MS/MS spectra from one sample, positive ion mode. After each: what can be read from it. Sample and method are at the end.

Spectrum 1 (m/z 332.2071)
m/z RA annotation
86.097 22
97.029 20 C5H5O2+
98.985 29
109.029 68 C6H5O2+
125.096 24 C8H13O+
127.039 19 C6H7O3+
137.060 100 C8H9O2+
163.076 22 C10H11O2+
165.055 31 C9H9O3+
189.113 34 C9H17O4+
Result: Composition C16H30NO6+; not identified further. This scan alone may not settle the call. Retention 8.7 min.

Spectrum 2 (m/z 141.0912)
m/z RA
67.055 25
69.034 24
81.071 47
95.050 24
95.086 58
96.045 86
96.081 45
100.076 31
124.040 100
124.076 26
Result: Neutral losses: CH2O2 to 95.086, C2H6O to 95.050, C2H4O2 to 81.071. Fragments with one fitting formula: 100.076 C5H10NO+, 96.081 C6H10N+, 96.045 C5H6NO+, 95.086 C7H11+, 95.050 C6H7O+, 81.071 C6H9+. Retention 8.7 min.

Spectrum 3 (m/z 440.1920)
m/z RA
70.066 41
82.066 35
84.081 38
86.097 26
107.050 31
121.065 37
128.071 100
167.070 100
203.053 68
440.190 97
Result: Fragments with one fitting formula: 128.071 C6H10NO2+, 121.065 C8H9O+, 107.050 C7H7O+, 86.097 C5H12N+, 84.081 C5H10N+, 82.066 C5H8N+, 70.066 C4H8N+. Retention 8.7 min.

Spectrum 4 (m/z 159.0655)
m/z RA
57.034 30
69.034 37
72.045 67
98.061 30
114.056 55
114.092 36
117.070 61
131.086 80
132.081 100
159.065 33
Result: Fragments with one fitting formula: 114.056 C5H8NO2+, 98.061 C5H8NO+, 69.034 C4H5O+. Retention 8.8 min.

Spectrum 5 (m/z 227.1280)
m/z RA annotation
99.045 8 C5H7O2+
100.113 27
107.086 7 C8H11+
109.102 6 C8H13+
125.060 6 C7H9O2+
167.071 17 C9H11O3+ loss of C3H8O
167.107 23 C10H15O2+ loss of C2H4O2
191.107 8 C12H15O2+ loss of 2 H2O
209.118 21 C12H17O3+ loss of H2O
227.128 100 C12H19O4+ precursor
Result: Likely formula C12H18O4 ([M+H]+, ion C12H19O4+). Retention 8.8 min.

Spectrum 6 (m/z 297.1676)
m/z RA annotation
81.071 11 C6H9+
85.029 9 C4H5O2+
93.071 13 C7H9+
109.029 8 C6H5O2+
109.065 8 C7H9O+
110.060 8
267.087 8
279.115 9
280.117 9
297.168 100 C14H26NaO5+ precursor
Result: Likely formula C14H26O5 ([M+Na]+, ion C14H26NaO5+). Another ion of the same compound would help confirm this. Retention 8.8 min.

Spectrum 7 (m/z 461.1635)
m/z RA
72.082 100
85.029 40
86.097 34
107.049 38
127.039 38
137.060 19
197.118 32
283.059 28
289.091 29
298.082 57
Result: Fragments with one fitting formula: 127.039 C6H7O3+, 107.049 C7H7O+, 86.097 C5H12N+, 85.029 C4H5O2+. Retention 8.8 min.

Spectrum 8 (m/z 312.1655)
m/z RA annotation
73.029 100 C3H5O2+
89.060 28 C4H9O2+
107.050 9 C7H7O+
130.065 5
131.069 5
133.086 15 C6H13O3+
239.149 37 C10H23O6+ loss of C2H3NO2
267.144 21 C11H23O7+ loss of CH3NO
295.115 6
295.148 5
Result: Likely formula C12H22O8 ([M+NH4]+, ion C12H26NO8+). Class: Carboxylic acids and derivatives. Retention 8.8 min.
Structure candidates for C12H22O8 [M+NH4]+, most likely first: O=COCCOCCOCCOCCOCCOC=O (in silico) (0.18) | other (0.82)

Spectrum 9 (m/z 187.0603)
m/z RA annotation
69.034 51 C4H5O+
81.034 100 C5H5O+
85.029 77 C4H5O2+
88.022 28
109.029 21 C6H5O2+ loss of C2H6O3
118.066 28
127.039 41 C6H7O3+ loss of C2H4O2
144.081 19
146.060 98
187.061 78 C8H11O5+ precursor
Result: Composition C8H11O5+; not identified further. This scan alone may not settle the call. Retention 8.8 min.
Structure candidates, most likely first: CC(=O)OC1C2OCC(O2)C(O)C1O as [M+H-H2O]+ (0.14) | CC(=O)OC1C(O)C2COC(O2)C1O as [M+H-H2O]+ (0.11) | CC(=O)OC1C2OCC(O2)C2OC21 as [M+H]+ (0.03) | other (0.72)

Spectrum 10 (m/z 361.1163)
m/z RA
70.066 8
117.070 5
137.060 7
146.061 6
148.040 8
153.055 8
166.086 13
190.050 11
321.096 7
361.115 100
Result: Fragments with one fitting formula: 137.060 C8H9O2+, 117.070 C9H9+, 70.066 C4H8N+. Retention 8.9 min.

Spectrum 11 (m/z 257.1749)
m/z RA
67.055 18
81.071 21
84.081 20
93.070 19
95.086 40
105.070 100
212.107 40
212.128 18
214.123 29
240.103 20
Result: Fragments with one fitting formula: 95.086 C7H11+, 93.070 C7H9+, 84.081 C5H10N+, 81.071 C6H9+, 67.055 C5H7+. Retention 8.9 min.

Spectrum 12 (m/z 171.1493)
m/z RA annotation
55.055 9 C4H7+
65.039 8 C5H5+
72.045 73 C3H6NO+ loss of C6H13N
83.086 22 C6H11+ loss of C3H8N2O
89.072 87 C3H9N2O+ loss of C6H10
111.045 49
126.055 24
139.039 84
140.043 12
171.149 100 C9H19N2O+ precursor
Result: Tentatively 3-Cyclohexyl-1,1-dimethylurea, CN(C)C(=O)NC1CCCCC1 (C9H18N2O, [M+H]+). Retention 8.9 min.
Structure candidates for C9H18N2O [M+H]+, most likely first: 3-Cyclohexyl-1,1-dimethylurea, CN(C)C(=O)NC1CCCCC1 (0.57) | N,N,4,4,6-pentamethyl-5,6-dihydro-1,3-oxazin-2-amine, CC1CC(C)(C)N=C(N(C)C)O1 (0.03) | other (0.40)

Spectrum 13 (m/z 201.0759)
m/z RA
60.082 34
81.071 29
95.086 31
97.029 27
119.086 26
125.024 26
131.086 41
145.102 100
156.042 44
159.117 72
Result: Composition C9H13O5+; not identified further. Another ion of the same compound would help confirm this. Retention 8.9 min.

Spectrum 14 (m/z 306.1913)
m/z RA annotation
69.034 20 C4H5O+
71.086 52 C5H11+
127.039 21 C6H7O3+
136.076 21 C8H10NO+
137.060 26 C8H9O2+
149.023 50 C8H5O3+
164.071 20 C9H10NO2+
177.055 37
219.175 100
288.123 22
Result: Ion formula probably C14H28NO6+. The call may need more than this one scan. Retention 8.9 min.

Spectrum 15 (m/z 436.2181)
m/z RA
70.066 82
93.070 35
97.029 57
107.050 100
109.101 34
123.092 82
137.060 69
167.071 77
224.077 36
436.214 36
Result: Fragments with one fitting formula: 123.092 C7H11N2+, 107.050 C7H7O+, 97.029 C5H5O2+, 93.070 C7H9+, 70.066 C4H8N+. Retention 9.0 min.

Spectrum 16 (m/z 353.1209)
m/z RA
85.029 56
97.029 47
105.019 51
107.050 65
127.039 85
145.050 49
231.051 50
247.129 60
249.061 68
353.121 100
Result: Fragments with one fitting formula: 145.050 C6H9O4+, 127.039 C6H7O3+, 107.050 C7H7O+, 105.019 C3H5O4+, 97.029 C5H5O2+, 85.029 C4H5O2+. Retention 9.0 min.

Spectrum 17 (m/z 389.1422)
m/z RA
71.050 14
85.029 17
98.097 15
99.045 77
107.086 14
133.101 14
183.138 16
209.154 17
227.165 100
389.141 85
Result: Fragments with one fitting formula: 133.101 C10H13+, 107.086 C8H11+, 99.045 C5H7O2+, 98.097 C6H12N+, 85.029 C4H5O2+. Retention 9.0 min.

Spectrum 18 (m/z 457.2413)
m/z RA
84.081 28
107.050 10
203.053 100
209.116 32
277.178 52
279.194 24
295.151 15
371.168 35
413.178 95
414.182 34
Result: Neutral losses: C6H12O6 to 277.178. Fragments with one fitting formula: 107.050 C7H7O+, 84.081 C5H10N+. Retention 9.0 min.

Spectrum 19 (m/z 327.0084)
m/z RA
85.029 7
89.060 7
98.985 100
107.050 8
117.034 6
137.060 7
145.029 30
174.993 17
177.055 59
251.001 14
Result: Likely formula C9H18Cl3O4P ([M+H]+, ion C9H19Cl3O4P+). Retention 9.0 min.

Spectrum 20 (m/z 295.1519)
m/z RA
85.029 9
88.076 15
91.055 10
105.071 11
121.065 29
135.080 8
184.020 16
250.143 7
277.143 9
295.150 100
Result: Neutral losses: H2O to 277.143. Fragments with one fitting formula: 105.071 C8H9+, 91.055 C7H7+, 88.076 C4H10NO+. Retention 9.0 min.

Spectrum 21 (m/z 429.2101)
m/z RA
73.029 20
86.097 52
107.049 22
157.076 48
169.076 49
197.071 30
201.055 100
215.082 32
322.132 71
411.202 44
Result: Neutral losses: H2O to 411.202. Fragments with one fitting formula: 107.049 C7H7O+, 86.097 C5H12N+, 73.029 C3H5O2+. Retention 9.0 min.

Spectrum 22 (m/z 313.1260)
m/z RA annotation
93.071 6 C7H9+
103.055 4 C8H7+
117.034 8 C8H5O+
121.065 54 C8H9O+
145.029 49 C9H5O2+
149.060 4
177.055 100 C10H9O3+
243.048 21 C8H12NaO7+ loss of C5H10
245.064 18 C8H14NaO7+ loss of C5H8
313.126 90 C13H22NaO7+ precursor
Result: Likely formula C13H22O7 ([M+Na]+, ion C13H22NaO7+). Another ion of the same compound would help confirm this. Retention 9.0 min.

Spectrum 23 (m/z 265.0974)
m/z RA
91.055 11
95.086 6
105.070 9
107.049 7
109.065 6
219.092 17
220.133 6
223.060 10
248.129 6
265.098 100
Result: Ion formula probably C16H13N2O2+. Retention 9.1 min.

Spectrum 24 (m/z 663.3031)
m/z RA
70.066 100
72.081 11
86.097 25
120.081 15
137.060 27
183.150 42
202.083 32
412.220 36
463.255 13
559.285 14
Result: Fragments with one fitting formula: 120.081 C8H10N+, 86.097 C5H12N+, 72.081 C4H10N+, 70.066 C4H8N+. Retention 9.1 min.

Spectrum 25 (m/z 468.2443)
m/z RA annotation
107.050 99 C7H7O+
110.072 100
140.047 32 C7H8O3+•
155.070 52 C8H11O3+
156.077 83
164.071 46 C9H10NO2+
181.050 36 C9H9O4+
243.087 39 C11H15O6+
253.144 67 C14H21O4+
271.154 54 C14H23O5+
Result: Composition C20H38NO11+; not identified further. Retention 9.1 min.

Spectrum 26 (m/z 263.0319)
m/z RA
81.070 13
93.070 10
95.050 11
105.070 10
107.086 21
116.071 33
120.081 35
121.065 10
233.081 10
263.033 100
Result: Fragments with one fitting formula: 121.065 C8H9O+, 116.071 C5H10NO2+, 107.086 C8H11+, 105.070 C8H9+, 95.050 C6H7O+, 93.070 C7H9+, 81.070 C6H9+. Retention 9.1 min.

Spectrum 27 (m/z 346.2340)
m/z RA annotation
74.061 36 C3H8NO+
86.097 100 C5H12N+
132.102 12 C6H14NO2+
142.123 17 C8H16NO+
152.107 8 C9H14NO+
187.145 27 C9H19N2O2+
215.139 62 C10H19N2O3+
233.150 22 C10H21N2O4+
328.223 9 C16H30N3O4+ loss of H2O
346.234 15 C16H32N3O5+ precursor
Result: Tentatively Thr-Leu-Ile, CCC(C)C(NC(=O)C(CC(C)C)NC(=O)C(N)C(C)O)C(=O)O or a related isomer (C16H31N3O5, [M+H]+). Retention 9.1 min.
Structure candidates for C16H31N3O5 [M+H]+, most likely first: Thr-Ile-Ile, CCC(C)C(NC(=O)C(NC(=O)C(N)C(C)O)C(C)CC)C(=O)O (0.13) | Thr-Ile-Leu, CCC(C)C(NC(=O)C(N)C(C)O)C(=O)NC(CC(C)C)C(=O)O (0.07) | Thr-Leu-Ile, CCC(C)C(NC(=O)C(CC(C)C)NC(=O)C(N)C(C)O)C(=O)O (0.05) | other (0.75)

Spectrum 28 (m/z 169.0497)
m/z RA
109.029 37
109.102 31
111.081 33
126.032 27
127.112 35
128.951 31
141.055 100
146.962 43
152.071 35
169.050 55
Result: Likely formula C8H8O4 ([M+H]+, ion C8H9O4+). Retention 9.1 min.

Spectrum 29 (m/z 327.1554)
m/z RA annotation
86.097 44 C5H12N+
98.985 66
142.087 50 C7H12NO2+
145.029 43 C9H5O2+
166.087 51 C9H12NO2+
177.055 100 C10H9O3+
222.113 55 C12H16NO3+
250.108 86 C13H16NO4+ loss of C2H7NO2
267.134 63 C13H19N2O4+ loss of C2H4O2
292.118 82 C15H18NO5+ loss of H2O + NH3
Result: Ion formula probably C15H23N2O6+. Retention 9.1 min.

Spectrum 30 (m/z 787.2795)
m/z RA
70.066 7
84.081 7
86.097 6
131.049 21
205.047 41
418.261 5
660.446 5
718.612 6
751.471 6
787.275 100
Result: Fragments with one fitting formula: 131.049 C9H7O+, 86.097 C5H12N+, 84.081 C5H10N+, 70.066 C4H8N+. Retention 9.1 min.

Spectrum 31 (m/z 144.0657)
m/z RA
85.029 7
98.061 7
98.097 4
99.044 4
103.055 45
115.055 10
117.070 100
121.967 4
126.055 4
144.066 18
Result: Composition C6H10NO3+; not identified further. This scan alone may not settle the call. Some main peaks are unassigned, so the spectrum may be mixed. Retention 9.1 min.

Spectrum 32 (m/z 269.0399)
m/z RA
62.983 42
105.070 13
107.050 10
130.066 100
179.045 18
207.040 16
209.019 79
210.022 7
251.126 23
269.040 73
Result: Neutral losses: C2H4O2 to 209.019. Retention 9.1 min.

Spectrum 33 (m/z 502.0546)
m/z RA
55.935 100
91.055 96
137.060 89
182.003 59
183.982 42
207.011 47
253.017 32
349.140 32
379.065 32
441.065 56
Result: Fragments with one fitting formula: 91.055 C7H7+. Retention 9.2 min.

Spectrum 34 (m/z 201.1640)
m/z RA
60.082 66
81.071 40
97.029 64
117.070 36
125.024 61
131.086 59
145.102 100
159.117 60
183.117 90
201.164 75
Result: Neutral losses: C3H6 to 159.117, C4H8 to 145.102. Fragments with one fitting formula: 159.117 C12H15+, 145.102 C11H13+, 131.086 C10H11+, 117.070 C9H9+, 81.071 C6H9+. Retention 9.2 min.

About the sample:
Sample origin: Cyrtopodium glutiniferum
Acquired on: Q Exactive Plus
Preparation in this study: Orchid extracts analysed on a Q Exactive Plus mass spectrometer.
Study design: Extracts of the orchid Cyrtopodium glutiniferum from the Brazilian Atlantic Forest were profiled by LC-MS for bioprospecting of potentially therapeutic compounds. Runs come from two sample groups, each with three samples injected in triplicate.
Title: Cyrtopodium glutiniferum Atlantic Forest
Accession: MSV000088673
